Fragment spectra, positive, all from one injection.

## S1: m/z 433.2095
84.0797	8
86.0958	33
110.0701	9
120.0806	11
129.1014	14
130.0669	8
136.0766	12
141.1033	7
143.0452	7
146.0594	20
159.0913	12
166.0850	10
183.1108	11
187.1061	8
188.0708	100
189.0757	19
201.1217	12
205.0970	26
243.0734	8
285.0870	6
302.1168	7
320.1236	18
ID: Tentatively CCC(C)C(N)C(=O)NC(CC(=O)O)C(=O)NC(Cc1c[nH]c2ccccc12)C(=O)O or a related isomer (C21H28N4O6, [M+H]+). Likely class: Polypeptides. Confidence 0.58. Retention 3.2 min.
Ranked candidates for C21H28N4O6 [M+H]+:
CCC(C)C(N)C(=O)NC(CC(=O)O)C(=O)NC(Cc1c[nH]c2ccccc12)C(=O)O (58%)
other (42%)
Peak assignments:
84.0797: C5H10N+
86.0958: C5H12N+
110.0701: C5H8N3+
120.0806: C8H10N+
129.1014: C6H13N2O+
143.0452: C5H7N2O3+
146.0594: C9H8NO+
159.0913: C10H11N2+
166.0850: C9H12NO2+
187.1061: C8H15N2O3+
188.0708: C11H10NO2+
201.1217: C9H17N2O3+
205.0970: C11H13N2O2+
285.0870: C15H13N2O4+
302.1168: C20H16NO2+
320.1236: C15H18N3O5+

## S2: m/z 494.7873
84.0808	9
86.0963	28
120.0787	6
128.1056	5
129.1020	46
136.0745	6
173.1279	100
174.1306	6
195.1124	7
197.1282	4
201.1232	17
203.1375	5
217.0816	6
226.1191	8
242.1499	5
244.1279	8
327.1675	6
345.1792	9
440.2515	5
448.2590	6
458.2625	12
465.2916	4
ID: By mass alone: 129.1020 C6H13N2O+, 86.0963 C5H12N+, 84.0808 C5H10N+. Possible markers: 86.0963 (leucine or isoleucine immonium). No formula scored well. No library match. Retention 3.2 min.

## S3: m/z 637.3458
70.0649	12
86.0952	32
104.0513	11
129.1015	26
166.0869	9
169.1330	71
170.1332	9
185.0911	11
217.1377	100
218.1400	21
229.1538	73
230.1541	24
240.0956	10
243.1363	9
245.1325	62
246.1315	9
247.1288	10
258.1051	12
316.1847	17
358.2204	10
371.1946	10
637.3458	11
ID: By mass alone: 169.1330 C9H17N2O+, 86.0952 C5H12N+, 70.0649 C4H8N+. Possible markers: 86.0952 (leucine or isoleucine immonium). No formula scored well. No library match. Retention 3.2 min.

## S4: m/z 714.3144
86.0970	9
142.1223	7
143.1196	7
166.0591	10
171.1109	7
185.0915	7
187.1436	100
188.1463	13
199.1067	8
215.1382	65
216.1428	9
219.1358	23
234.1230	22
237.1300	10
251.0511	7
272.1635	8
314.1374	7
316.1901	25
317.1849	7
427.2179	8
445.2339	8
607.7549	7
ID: By mass alone: 142.1223 C8H16NO+. No formula scored well. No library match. Retention 3.3 min.

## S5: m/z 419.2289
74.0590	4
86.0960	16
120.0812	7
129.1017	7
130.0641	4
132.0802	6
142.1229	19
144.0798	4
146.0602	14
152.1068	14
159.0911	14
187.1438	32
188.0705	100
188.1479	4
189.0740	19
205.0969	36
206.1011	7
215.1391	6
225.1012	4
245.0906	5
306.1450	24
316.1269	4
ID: Tentatively CCC(C)C(N)C(=O)NC(C(=O)NC(Cc1c[nH]c2ccccc12)C(=O)O)C(C)O or a related isomer (C21H30N4O5, [M+H]+). Confidence 0.52. Retention 3.3 min.
Ranked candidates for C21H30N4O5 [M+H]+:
CCC(C)C(N)C(=O)NC(C(=O)NC(Cc1c[nH]c2ccccc12)C(=O)O)C(C)O (34%)
CCC(C)C(NC(=O)C(N)C(C)O)C(=O)NC(Cc1c[nH]c2ccccc12)C(=O)O (3%)
other (63%)
Peak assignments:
86.0960: C5H12N+
129.1017: C6H13N2O+
132.0802: C9H10N+
142.1229: C8H16NO+
146.0602: C9H8NO+
152.1068: C9H14NO+
159.0911: C10H11N2+
187.1438: C9H19N2O2+
188.0705: C11H10NO2+
205.0969: C11H13N2O2+
215.1391: C10H19N2O3+
245.0906: C13H13N2O3+

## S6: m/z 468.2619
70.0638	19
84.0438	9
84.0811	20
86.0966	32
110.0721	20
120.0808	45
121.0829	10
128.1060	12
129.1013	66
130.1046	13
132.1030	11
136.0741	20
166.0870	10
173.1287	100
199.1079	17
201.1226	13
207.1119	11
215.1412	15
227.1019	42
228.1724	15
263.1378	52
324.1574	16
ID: By mass alone: 120.0808 C8H10N+, 86.0966 C5H12N+, 84.0811 C5H10N+, 84.0438 C4H6NO+. Possible markers: 120.0808 (phenylalanine immonium), 86.0966 (leucine or isoleucine immonium), 84.0811 (lysine or pipecolate immonium). No formula scored well. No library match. Retention 3.4 min.

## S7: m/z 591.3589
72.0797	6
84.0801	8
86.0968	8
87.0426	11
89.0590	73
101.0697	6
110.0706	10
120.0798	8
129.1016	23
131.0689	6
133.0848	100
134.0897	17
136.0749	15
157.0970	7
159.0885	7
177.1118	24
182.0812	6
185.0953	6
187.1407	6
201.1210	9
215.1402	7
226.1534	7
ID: By mass alone: 120.0798 C8H10N+, 110.0706 C5H8N3+, 101.0697 C4H9N2O+, 89.0590 C4H9O2+, 86.0968 C5H12N+, 84.0801 C5H10N+, 72.0797 C4H10N+. Possible markers: 89.0590 (polyethylene glycol unit). No formula scored well. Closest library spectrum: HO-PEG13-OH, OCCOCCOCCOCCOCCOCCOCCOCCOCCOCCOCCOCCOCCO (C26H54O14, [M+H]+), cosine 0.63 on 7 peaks; too weak to name it. Retention 3.4 min.

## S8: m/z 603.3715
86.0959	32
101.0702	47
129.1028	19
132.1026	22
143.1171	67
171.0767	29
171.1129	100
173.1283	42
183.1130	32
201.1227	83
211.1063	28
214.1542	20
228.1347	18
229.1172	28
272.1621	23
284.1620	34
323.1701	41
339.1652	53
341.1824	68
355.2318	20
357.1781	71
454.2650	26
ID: Ion C27H51N6O9+, likely [M+H]+ of C27H50N6O9; structure open. A better scan would help confirm this. Confidence 0.91. Retention 3.4 min.
Peak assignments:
86.0959: C5H12N+
101.0702: C4H9N2O+
143.1171: C7H15N2O+
171.1129: C8H15N2O2+
173.1283: C8H17N2O2+
183.1130: C9H15N2O2+
201.1227: C9H17N2O3+
211.1063: C10H15N2O3+
214.1542: C10H20N3O2+
341.1824: C17H27NO6+•
357.1781: C17H27NO7+•
454.2650: C21H36N5O6+

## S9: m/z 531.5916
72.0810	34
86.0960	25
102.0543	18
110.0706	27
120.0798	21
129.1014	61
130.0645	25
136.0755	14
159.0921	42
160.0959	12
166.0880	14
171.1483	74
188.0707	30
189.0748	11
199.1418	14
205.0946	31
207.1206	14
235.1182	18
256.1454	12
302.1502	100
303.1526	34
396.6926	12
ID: By mass alone: 136.0755 C8H10NO+, 130.0645 C9H8N+, 120.0798 C8H10N+, 110.0706 C5H8N3+, 102.0543 C4H8NO2+, 86.0960 C5H12N+, 72.0810 C4H10N+. Possible markers: 130.0645 (indole methylene), 120.0798 (phenylalanine immonium), 110.0706 (histidine immonium). No formula scored well. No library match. Retention 3.4 min.

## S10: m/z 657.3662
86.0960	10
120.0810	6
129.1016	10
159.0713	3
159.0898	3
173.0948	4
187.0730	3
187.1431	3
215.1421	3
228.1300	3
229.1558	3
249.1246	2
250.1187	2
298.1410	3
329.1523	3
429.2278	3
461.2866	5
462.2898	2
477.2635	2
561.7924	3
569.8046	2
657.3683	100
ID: By mass alone: 120.0810 C8H10N+, 86.0960 C5H12N+. Possible markers: 120.0810 (phenylalanine immonium), 86.0960 (leucine or isoleucine immonium). No formula scored well. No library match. Retention 3.5 min.

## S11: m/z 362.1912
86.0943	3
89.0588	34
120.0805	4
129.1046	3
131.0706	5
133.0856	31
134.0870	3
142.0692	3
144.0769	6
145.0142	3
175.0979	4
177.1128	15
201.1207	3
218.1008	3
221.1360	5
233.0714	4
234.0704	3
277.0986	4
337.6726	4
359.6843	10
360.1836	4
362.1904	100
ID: Tentative composition C15H28N3O7+. The call may need more than this one scan. Confidence 0.60. Retention 3.5 min.
Peak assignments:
89.0588: C4H9O2+
120.0805: C8H10N+
131.0706: C6H11O3+
133.0856: C6H13O3+
144.0769: C5H10N3O2+
175.0979: C11H13NO+•
218.1008: C9H16NO5+
234.0704: C7H12N3O6+

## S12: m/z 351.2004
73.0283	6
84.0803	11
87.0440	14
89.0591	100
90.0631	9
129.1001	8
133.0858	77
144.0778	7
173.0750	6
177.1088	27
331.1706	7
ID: By mass alone: 133.0858 C6H13O3+, 89.0591 C4H9O2+, 87.0440 C4H7O2+, 84.0803 C5H10N+, 73.0283 C3H5O2+. Possible markers: 133.0858 (polyethylene glycol unit), 89.0591 (polyethylene glycol unit). No formula scored well. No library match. Retention 3.5 min.

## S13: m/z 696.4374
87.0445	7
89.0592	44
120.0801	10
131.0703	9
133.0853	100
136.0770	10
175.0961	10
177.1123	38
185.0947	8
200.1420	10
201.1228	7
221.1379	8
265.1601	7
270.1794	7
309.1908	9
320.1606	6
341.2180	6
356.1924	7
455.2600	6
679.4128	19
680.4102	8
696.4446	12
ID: Likely HO-PEG15-OH, OCCOCCOCCOCCOCCOCCOCCOCCOCCOCCOCCOCCOCCOCCOCCO (C30H62O16, [M+NH4]+). Confidence 0.85. Retention 3.6 min.
Ranked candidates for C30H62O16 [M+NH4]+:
HO-PEG15-OH, OCCOCCOCCOCCOCCOCCOCCOCCOCCOCCOCCOCCOCCOCCOCCO (85%)
other (15%)
Peak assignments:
87.0445: C4H7O2+
89.0592: C4H9O2+ (piece *CCOCCO)
131.0703: C6H11O3+
133.0853: C6H13O3+ (piece *CCOCCOCCO)
175.0961: C8H15O4+
185.0947: C13H13O+
200.1420: C14H18N+
221.1379: C10H21O5+ (piece *CCOCCOCCOCCOCCO)
309.1908: C14H29O7+ (piece *CCOCCOCCOCCOCCOCCOCCO)

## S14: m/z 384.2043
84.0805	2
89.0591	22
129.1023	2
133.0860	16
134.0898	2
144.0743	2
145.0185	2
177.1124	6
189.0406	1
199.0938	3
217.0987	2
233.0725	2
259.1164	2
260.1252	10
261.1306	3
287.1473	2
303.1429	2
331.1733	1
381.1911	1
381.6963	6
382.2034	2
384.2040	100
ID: By mass alone: 133.0860 C6H13O3+, 129.1023 C6H13N2O+, 89.0591 C4H9O2+, 84.0805 C5H10N+. Possible markers: 133.0860 (polyethylene glycol unit), 89.0591 (polyethylene glycol unit). No formula scored well. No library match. Retention 3.6 min.

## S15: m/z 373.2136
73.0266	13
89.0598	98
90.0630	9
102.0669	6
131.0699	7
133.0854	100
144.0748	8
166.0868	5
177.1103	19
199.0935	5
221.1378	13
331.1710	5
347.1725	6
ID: Reads as magnesium adduct ion (MgC17H35NO4S+). Confidence 0.54. Retention 3.6 min.

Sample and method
Organism or sample type: Homo sapiens
Mass spectrometer: maXis
Preparation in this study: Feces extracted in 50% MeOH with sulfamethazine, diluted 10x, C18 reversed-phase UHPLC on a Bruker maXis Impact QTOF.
Extract: 50% methanol
Material: feces
Clinical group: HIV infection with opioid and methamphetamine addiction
Method: C18 RP-UHPLC, Bruker maXis Impact
Treatment: no buffer
Data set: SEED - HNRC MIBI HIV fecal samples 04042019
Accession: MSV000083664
